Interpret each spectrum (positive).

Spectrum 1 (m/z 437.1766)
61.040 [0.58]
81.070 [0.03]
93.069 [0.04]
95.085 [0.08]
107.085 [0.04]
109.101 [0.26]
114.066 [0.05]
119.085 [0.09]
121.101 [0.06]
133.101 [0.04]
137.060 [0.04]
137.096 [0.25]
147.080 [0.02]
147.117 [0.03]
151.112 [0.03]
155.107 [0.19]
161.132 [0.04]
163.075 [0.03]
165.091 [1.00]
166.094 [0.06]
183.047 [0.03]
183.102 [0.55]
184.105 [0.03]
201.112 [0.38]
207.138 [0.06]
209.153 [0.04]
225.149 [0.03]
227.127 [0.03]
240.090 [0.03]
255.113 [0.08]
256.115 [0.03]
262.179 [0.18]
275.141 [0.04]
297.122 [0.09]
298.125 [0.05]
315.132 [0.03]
Candidate ion formulas, none certain: C17H29N2O11+ (95% of fragment height). The first would be C17H28N2O11 as [M+H]+. Under C17H29N2O11+: main product ions: 262.179 C16H24NO2+, 255.113 C15H15N2O2+, 209.153 C13H21O2+, 207.138 C13H19O2+, 201.112 C10H17O4+, 183.102 C10H15O3+, 165.091 C10H13O2+, 155.107 C9H15O2+, 137.096 C9H13O+, 137.060 C8H9O2+, 121.101 C9H13+, 119.085 C9H11+, 109.101 C8H13+, 95.085 C7H11+, 93.069 C7H9+. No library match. Elutes at 2.9 min.

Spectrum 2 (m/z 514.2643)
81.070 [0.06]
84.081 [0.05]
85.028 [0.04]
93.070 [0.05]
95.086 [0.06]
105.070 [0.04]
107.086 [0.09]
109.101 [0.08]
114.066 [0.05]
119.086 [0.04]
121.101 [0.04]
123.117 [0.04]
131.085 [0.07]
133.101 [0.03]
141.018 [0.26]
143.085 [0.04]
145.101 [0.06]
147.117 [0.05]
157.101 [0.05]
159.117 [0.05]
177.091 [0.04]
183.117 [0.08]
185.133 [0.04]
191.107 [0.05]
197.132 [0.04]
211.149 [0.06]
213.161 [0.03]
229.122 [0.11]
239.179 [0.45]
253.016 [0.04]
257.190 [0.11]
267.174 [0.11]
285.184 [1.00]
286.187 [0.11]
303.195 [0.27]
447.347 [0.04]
C25H40NO10+; most likely C25H36O10 as [M+NH4]+. No structure assigned. Confidence 0.79. Elutes at 2.9 min.
Peak formulas, by exact mass: 303.195 = C19H27O3+; 285.184 = C19H25O2+; 267.174 = C19H23O+; 257.190 = C18H25O+; 239.179 = C18H23+; 229.122 = C15H17O2+; 211.149 = C16H19+; 191.107 = C12H15O2+; 185.133 = C14H17+; 183.117 = C14H15+; 159.117 = C12H15+; 157.101 = C12H13+; 147.117 = C11H15+; 145.101 = C11H13+; 141.018 = C6H5O4+; 131.085 = C10H11+; 123.117 = C9H15+; 119.086 = C9H11+; 109.101 = C8H13+; 107.086 = C8H11+; 105.070 = C8H9+; 95.086 = C7H11+; 93.070 = C7H9+; 81.070 = C6H9+

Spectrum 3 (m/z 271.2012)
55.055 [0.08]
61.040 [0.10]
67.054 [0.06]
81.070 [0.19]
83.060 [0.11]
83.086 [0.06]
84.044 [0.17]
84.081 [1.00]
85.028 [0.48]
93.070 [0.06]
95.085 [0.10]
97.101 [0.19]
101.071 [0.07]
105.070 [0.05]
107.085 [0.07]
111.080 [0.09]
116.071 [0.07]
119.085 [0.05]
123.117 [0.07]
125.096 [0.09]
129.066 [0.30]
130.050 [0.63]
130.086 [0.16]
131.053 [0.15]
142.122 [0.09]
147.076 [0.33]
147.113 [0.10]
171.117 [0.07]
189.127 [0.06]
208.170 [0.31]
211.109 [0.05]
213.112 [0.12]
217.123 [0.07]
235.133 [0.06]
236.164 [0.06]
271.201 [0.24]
Ion formula probably C14H27N2O3+. Confidence 0.51. Elutes at 3.0 min.
Peak formulas, by exact mass: 271.201 = C14H27N2O3+ (precursor); 236.164 = C14H22NO2+; 208.170 = C13H22NO+; 189.127 = C13H17O+; 171.117 = C13H15+; 147.113 = C6H15N2O2+; 147.076 = C5H11N2O3+; 142.122 = C8H16NO+; 130.086 = C6H12NO2+; 130.050 = C5H8NO3+; 129.066 = C5H9N2O2+; 125.096 = C8H13O+; 123.117 = C9H15+; 119.085 = C9H11+; 116.071 = C5H10NO2+; 111.080 = C7H11O+; 107.085 = C8H11+; 105.070 = C8H9+; 101.071 = C4H9N2O+; 97.101 = C7H13+; 95.085 = C7H11+; 93.070 = C7H9+; 85.028 = C4H5O2+; 84.081 = C5H10N+; 84.044 = C4H6NO+; 83.086 = C6H11+; 83.060 = C4H7N2+; 81.070 = C6H9+; 67.054 = C5H7+; 55.055 = C4H7+

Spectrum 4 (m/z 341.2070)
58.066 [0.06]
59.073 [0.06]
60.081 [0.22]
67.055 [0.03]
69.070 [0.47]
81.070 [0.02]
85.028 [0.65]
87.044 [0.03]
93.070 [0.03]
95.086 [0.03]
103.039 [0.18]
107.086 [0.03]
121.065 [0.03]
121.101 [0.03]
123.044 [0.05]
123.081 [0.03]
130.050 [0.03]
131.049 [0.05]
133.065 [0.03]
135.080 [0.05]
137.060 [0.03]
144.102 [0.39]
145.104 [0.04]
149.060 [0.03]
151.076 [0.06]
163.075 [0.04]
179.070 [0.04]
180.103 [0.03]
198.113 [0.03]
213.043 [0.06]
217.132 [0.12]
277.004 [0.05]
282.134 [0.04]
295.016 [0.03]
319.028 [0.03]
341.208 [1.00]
Ion formula probably C17H29N2O5+. This scan alone may not settle the call. Confidence 0.72. Elutes at 3.0 min.
Peak formulas, by exact mass: 341.208 = C17H29N2O5+ (precursor); 282.134 = C14H20NO5+; 198.113 = C10H16NO3+; 180.103 = C10H14NO2+; 179.070 = C10H11O3+; 163.075 = C10H11O2+; 151.076 = C9H11O2+; 149.060 = C9H9O2+; 144.102 = C7H14NO2+; 137.060 = C8H9O2+; 135.080 = C9H11O+; 133.065 = C9H9O+; 131.049 = C9H7O+; 130.050 = C5H8NO3+; 123.044 = C7H7O2+; 121.101 = C9H13+; 121.065 = C8H9O+; 107.086 = C8H11+; 103.039 = C4H7O3+; 95.086 = C7H11+; 87.044 = C4H7O2+; 85.028 = C4H5O2+; 69.070 = C5H9+; 67.055 = C5H7+; 60.081 = C3H10N+; 58.066 = C3H8N+

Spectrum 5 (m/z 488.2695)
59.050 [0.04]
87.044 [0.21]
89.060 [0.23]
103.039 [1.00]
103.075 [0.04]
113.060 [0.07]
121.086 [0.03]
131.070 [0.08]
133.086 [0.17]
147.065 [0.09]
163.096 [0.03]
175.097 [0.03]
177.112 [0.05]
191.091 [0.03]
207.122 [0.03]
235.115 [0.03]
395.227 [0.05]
C20H42NO12+; most likely C20H38O12 as [M+NH4]+. No structure assigned. Class: Carboxylic acids and derivatives. Confidence 0.89. Elutes at 3.0 min.
Possible structures for C20H38O12 [M+NH4]+ (probability): 0.15 CCOC(=O)COCCOCCOCCOCCOCCOCCOCCOCC(=O)O (in silico); 0.13 COC(=O)CCOCCOCCOCCOCCOCCOCCOCCOCC(=O)O; 0.04 COC(=O)COCCOCCOCCOCCOCCOCCOCCOCC(=O)OC; 0.03 CC(=O)OCCOCCOCCOCCOCCOCCOCCOCCOCC(=O)O; 0.65 something else
Peak formulas, by exact mass: 395.227 = C18H35O9+; 177.112 = C8H17O4+; 147.065 = C6H11O4+; 133.086 = C6H13O3+; 131.070 = C6H11O3+; 113.060 = C6H9O2+; 103.075 = C5H11O2+; 103.039 = C4H7O3+; 89.060 = C4H9O2+; 87.044 = C4H7O2+; 59.050 = C3H7O+

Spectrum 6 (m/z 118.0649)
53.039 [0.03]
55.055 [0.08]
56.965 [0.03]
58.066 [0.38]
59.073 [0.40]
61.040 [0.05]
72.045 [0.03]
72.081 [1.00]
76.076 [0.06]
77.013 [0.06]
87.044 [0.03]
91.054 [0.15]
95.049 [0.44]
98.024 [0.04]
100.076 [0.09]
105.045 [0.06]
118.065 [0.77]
Ion formula probably C8H8N+. Elutes at 3.0 min.

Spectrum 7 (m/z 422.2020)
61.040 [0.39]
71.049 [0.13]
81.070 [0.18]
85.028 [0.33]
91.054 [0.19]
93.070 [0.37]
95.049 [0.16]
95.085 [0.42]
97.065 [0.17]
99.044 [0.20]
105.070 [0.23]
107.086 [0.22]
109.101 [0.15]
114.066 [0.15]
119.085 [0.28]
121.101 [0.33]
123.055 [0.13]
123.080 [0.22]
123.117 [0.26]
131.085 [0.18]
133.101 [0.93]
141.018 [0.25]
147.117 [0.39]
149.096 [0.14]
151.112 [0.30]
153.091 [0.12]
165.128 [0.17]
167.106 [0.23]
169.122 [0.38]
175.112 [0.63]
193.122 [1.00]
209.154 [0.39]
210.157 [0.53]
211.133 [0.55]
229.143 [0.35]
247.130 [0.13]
Ion formula probably C18H32NO10+. Confidence 0.59. Elutes at 3.0 min.
Peak formulas, by exact mass: 229.143 = C12H21O4+; 211.133 = C12H19O3+; 209.154 = C13H21O2+; 193.122 = C12H17O2+; 175.112 = C12H15O+; 169.122 = C10H17O2+; 167.106 = C10H15O2+; 165.128 = C11H17O+; 153.091 = C9H13O2+; 151.112 = C10H15O+; 149.096 = C10H13O+; 147.117 = C11H15+; 141.018 = C6H5O4+; 133.101 = C10H13+; 131.085 = C10H11+; 123.117 = C9H15+; 123.080 = C8H11O+; 121.101 = C9H13+; 119.085 = C9H11+; 109.101 = C8H13+; 107.086 = C8H11+; 105.070 = C8H9+; 99.044 = C5H7O2+; 97.065 = C6H9O+; 95.085 = C7H11+; 95.049 = C6H7O+; 93.070 = C7H9+; 91.054 = C7H7+; 85.028 = C4H5O2+; 81.070 = C6H9+; 71.049 = C4H7O+

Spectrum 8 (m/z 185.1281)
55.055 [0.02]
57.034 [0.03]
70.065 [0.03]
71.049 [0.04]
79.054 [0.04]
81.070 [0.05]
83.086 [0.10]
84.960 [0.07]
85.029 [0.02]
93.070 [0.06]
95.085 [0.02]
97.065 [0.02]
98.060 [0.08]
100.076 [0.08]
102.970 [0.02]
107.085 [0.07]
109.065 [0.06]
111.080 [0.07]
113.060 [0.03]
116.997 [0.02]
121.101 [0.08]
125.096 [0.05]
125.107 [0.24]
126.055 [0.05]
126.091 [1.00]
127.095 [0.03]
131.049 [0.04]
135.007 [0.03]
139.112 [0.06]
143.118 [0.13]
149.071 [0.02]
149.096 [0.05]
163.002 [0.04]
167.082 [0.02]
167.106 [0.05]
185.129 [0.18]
C9H17N2O2+; most likely C9H16N2O2 as [M+H]+. No structure assigned. Confidence 0.79. Elutes at 3.0 min.
Possible structures for C9H16N2O2 [M+H]+ (probability): 0.41 N-[3-(2-oxopyrrolidin-1-yl)propyl]acetamide, CC(=O)NCCCN1CCCC1=O; 0.59 something else
Peak formulas, by exact mass: 185.129 = C9H17N2O2+ (precursor); 143.118 = C7H15N2O+; 126.091 = C7H12NO+; 126.055 = C6H8NO2+; 125.107 = C7H13N2+; 125.096 = C8H13O+; 111.080 = C7H11O+; 109.065 = C7H9O+; 107.085 = C8H11+; 100.076 = C5H10NO+; 98.060 = C5H8NO+; 93.070 = C7H9+; 83.086 = C6H11+; 81.070 = C6H9+; 71.049 = C4H7O+

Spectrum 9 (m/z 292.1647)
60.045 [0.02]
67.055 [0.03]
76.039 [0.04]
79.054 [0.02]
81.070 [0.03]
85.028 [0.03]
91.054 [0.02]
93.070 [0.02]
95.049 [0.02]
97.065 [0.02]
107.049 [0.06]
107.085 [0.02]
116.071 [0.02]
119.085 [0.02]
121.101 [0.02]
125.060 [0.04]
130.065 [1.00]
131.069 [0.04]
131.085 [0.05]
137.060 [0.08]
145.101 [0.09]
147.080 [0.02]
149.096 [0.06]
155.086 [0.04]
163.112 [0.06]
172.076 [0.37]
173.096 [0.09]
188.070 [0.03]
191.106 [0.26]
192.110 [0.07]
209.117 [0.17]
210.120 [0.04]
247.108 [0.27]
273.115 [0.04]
C15H22N3O3+; most likely C15H18N2O3 as [M+NH4]+. No structure assigned. Confidence 0.85. Elutes at 3.0 min.
Peak formulas, by exact mass: 247.108 = C13H15N2O3+; 209.117 = C12H17O3+; 191.106 = C12H15O2+; 173.096 = C12H13O+; 172.076 = C11H10NO+; 163.112 = C11H15O+; 149.096 = C10H13O+; 145.101 = C11H13+; 137.060 = C8H9O2+; 131.085 = C10H11+; 130.065 = C9H8N+; 107.049 = C7H7O+

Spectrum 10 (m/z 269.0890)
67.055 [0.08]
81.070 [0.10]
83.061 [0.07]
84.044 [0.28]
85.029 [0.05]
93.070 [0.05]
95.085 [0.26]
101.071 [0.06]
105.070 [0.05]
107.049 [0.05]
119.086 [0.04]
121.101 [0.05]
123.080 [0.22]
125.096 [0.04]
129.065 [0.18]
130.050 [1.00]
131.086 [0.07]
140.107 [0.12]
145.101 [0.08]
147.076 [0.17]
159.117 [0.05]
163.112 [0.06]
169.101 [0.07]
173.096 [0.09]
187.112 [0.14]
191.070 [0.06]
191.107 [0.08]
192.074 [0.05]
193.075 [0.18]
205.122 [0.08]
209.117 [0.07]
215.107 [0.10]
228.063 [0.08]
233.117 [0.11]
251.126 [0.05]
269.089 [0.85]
Fragments with one fitting formula: 147.076 C5H11N2O3+, 145.101 C11H13+, 131.086 C10H11+, 130.050 C5H8NO3+, 129.065 C5H9N2O2+, 123.080 C8H11O+, 107.049 C7H7O+, 105.070 C8H9+, 101.071 C4H9N2O+, 95.085 C7H11+, 93.070 C7H9+, 84.044 C4H6NO+, 83.061 C4H7N2+, 81.070 C6H9+, 67.055 C5H7+. Formula: undetermined. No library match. Elutes at 3.0 min.

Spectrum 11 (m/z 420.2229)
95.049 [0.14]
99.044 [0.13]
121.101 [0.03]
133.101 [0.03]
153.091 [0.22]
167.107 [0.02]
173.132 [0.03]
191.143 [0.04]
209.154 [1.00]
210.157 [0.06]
C19H34NO9+; most likely C19H30O9 as [M+NH4]+. No structure assigned. This scan alone may not settle the call. Confidence 0.78. Elutes at 3.0 min.
Peak formulas, by exact mass: 209.154 = C13H21O2+; 153.091 = C9H13O2+; 99.044 = C5H7O2+; 95.049 = C6H7O+

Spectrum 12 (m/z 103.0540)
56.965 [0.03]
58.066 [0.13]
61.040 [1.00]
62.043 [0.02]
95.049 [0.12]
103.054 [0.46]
Ion formula C8H7+; adduct and structure open. May be an in-source fragment. Much of the strong signal is not assigned to this ion. Elutes at 3.0 min.

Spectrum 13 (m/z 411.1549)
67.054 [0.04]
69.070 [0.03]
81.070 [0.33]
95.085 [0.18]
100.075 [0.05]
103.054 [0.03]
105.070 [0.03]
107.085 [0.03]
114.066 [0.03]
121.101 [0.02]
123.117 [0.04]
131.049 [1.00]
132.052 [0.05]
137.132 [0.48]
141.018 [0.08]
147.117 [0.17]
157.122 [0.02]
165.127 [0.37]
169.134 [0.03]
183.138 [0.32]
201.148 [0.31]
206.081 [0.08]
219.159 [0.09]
Ion formula probably C22H23N2O6+. Confidence 0.67. Elutes at 3.0 min.
Possible structures for C11H11NO3 [2M+H]+ (probability): 0.30 N-Cinnamoylglycine, O=C(O)CNC(=O)C=Cc1ccccc1; 0.70 something else
Peak formulas, by exact mass: 206.081 = C11H12NO3+; 165.127 = C11H17O+; 147.117 = C11H15+; 141.018 = C6H5O4+; 137.132 = C10H17+; 131.049 = C9H7O+; 123.117 = C9H15+; 100.075 = C5H10NO+; 95.085 = C7H11+; 81.070 = C6H9+; 67.054 = C5H7+

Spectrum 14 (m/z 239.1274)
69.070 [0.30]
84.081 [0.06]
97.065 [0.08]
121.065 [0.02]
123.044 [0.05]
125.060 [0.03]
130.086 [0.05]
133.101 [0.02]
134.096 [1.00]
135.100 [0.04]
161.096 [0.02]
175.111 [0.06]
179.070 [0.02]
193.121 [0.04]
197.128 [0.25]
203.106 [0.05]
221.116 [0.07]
Ion formula C13H19O4+; adduct and structure open. Another ion of the same compound would help confirm this. Much of the strong signal is not assigned to this ion. Elutes at 3.0 min.

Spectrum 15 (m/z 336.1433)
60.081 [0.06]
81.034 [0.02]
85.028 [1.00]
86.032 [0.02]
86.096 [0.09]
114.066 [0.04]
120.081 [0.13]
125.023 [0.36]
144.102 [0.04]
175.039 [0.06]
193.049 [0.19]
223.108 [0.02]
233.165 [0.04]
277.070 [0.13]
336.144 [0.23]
C17H22NO6+; most likely C17H21NO6 as [M+H]+. No structure assigned. Confidence 0.79. Elutes at 3.0 min.
Possible structures for C17H21NO6 [M+H]+ (probability): 0.17 C[N+](C)(C)CC(CC(=O)[O-])OC(=O)c1ccc(Cc2ccco2)o1 (in silico); 0.03 C[N+](C)(C)CC(CC(=O)[O-])OC(=O)C=CC=CC(=O)c1ccco1 (in silico); 0.80 something else
Peak formulas, by exact mass: 336.144 = C17H22NO6+ (precursor); 277.070 = C14H13O6+; 193.049 = C10H9O4+; 175.039 = C10H7O3+; 125.023 = C6H5O3+; 120.081 = C8H10N+; 86.096 = C5H12N+; 85.028 = C4H5O2+; 60.081 = C3H10N+

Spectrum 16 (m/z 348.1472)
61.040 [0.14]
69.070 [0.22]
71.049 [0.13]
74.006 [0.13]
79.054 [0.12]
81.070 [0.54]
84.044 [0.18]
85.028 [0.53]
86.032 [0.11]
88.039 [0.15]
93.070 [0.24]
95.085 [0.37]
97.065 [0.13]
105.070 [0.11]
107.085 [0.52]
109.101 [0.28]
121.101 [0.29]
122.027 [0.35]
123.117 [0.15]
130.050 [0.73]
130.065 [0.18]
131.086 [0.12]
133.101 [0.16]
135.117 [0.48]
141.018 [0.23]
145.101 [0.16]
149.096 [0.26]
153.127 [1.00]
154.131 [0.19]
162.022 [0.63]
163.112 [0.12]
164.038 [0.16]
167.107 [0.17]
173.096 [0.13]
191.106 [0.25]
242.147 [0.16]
Candidate ion formulas, none certain: C15H26NO6S+ (96% of fragment height). Under C15H26NO6S+: fragments: 191.106 C12H15O2+, 173.096 C12H13O+, 167.107 C10H15O2+, 164.038 C5H10NO3S+, 163.112 C11H15O+, 162.022 C5H8NO3S+, 153.127 C10H17O+, 149.096 C10H13O+, 145.101 C11H13+, 141.018 C6H5O4+, 135.117 C10H15+, 133.101 C10H13+, 131.086 C10H11+, 130.065 C9H8N+, 130.050 C5H8NO3+, 123.117 C9H15+, 122.027 C3H8NO2S+, 121.101 C9H13+, 109.101 C8H13+, 107.085 C8H11+, 105.070 C8H9+, 97.065 C6H9O+, 95.085 C7H11+, 93.070 C7H9+, 88.039 C3H6NO2+, 85.028 C4H5O2+, 84.044 C4H6NO+, 81.070 C6H9+, 79.054 C6H7+, 74.006 C2H4NS+, 71.049 C4H7O+, 69.070 C5H9+. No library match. Elutes at 3.0 min.

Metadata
Organism: Homo sapiens
MS platform: Q Exactive
Sample: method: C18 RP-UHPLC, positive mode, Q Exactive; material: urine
Title: IIN - Seed Urine Data
Keywords: Urine, Diabetes, Human
Repository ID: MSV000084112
